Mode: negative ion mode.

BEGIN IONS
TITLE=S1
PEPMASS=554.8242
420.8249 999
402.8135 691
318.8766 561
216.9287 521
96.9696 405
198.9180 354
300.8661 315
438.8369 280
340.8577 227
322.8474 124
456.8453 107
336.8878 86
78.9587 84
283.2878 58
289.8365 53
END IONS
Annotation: Reads as inorganic or metal-containing ion. Confidence 0.80.

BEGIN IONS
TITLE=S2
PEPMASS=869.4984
281.2486 999 C18H33O2-
279.2331 970 C18H31O2-
771.5206 551 C43H76ClO9- (H3PO4 lost)
96.9601 343
505.3166 76 C22H50O10P-
255.2310 73
153.8300 72
444.4883 69
449.4931 62
333.0136 57
62.0666 50
79.9572 49
END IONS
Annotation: Likely the lipid PI 34:2 (C43H79O13P, [M+Cl]-). Another ion of the same compound would help confirm this. Confidence 0.87.

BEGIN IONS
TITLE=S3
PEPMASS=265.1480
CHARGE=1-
265.1479 999 C12H25O4S- (precursor)
96.9600 275 HO4S- (C12H24 lost)
90.9442 8
103.9414 8
53.9030 7
END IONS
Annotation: Tentative composition C12H25O4S-. Confidence 0.51.
Possible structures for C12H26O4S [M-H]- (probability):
- Dodecyl sulfate, CCCCCCCCCCCCOS(=O)(=O)O 30%
- something else 70%

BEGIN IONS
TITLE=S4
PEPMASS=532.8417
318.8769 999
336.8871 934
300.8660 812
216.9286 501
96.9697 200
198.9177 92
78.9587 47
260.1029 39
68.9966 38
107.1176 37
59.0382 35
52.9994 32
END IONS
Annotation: Reads as inorganic or metal-containing ion. Confidence 0.80.

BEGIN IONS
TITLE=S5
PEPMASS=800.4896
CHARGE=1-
96.9697 999 H2O4P-
78.9587 330 O3P-
268.1283 54
357.2398 53
251.9017 45
154.9275 42
90.9656 39
END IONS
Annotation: Tentative composition C45H71NO9P-. Confidence 0.72.

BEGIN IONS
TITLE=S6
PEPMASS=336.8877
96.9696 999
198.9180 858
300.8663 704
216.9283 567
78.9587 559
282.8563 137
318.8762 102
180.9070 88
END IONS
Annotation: Reads as inorganic or metal-containing ion. Confidence 0.80.

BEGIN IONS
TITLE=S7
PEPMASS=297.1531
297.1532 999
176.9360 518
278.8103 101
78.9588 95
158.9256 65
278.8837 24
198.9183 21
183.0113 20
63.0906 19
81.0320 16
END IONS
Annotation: Reads as inorganic or metal-containing ion. Confidence 0.80.

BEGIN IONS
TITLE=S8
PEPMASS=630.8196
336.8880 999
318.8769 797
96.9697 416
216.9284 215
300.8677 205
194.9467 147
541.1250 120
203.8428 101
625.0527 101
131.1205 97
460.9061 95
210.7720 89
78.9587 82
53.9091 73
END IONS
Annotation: Reads as inorganic or metal-containing ion. Confidence 0.80.

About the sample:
Source: Homo sapiens
Acquired on: Thermo Q Exactive Orbitrap
Study design: Lipidomics of LNCaP AI prostate cancer cells, with THEM6 knockout clones studied against control cells. Runs are labelled T0, T1 and T7 across three independent experiments, and in positive and negative polarity.
Material: LNCaP AI cells
Method: negative polarity, reversed-phase C18
Extract: butanol-methanol (1:1)
Strain: LNCaP AI
Sample: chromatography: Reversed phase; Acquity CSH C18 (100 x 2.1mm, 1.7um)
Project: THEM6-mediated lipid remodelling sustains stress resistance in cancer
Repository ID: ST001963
